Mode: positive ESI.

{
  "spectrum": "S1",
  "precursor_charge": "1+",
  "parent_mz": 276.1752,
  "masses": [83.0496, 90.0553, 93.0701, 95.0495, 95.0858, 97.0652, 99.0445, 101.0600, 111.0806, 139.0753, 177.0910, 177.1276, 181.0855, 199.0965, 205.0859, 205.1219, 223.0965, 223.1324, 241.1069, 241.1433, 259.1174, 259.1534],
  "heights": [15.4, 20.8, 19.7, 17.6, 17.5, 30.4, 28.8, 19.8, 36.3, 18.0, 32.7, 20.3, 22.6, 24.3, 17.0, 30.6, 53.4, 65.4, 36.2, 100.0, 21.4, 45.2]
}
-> Best ion formula, uncertain: C20H22N+. This spectrum alone may not be enough to confirm it. Some main peaks are unassigned, so the spectrum may be mixed. RT = 2.6 min

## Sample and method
Source given for the study: chemicals
Mass spectrometer: Q Exactive Plus
Study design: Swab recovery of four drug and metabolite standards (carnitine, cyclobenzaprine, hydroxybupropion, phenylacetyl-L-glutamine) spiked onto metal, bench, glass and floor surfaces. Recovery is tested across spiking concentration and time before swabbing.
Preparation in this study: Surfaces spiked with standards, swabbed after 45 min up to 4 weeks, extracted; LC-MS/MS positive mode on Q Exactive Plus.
Dose: 1 uM
Setting: Metal surface
Material: phenylacetyl L-glutamine
Time: 45 min
Title: Swabbing Project Massive Documents data
Keywords: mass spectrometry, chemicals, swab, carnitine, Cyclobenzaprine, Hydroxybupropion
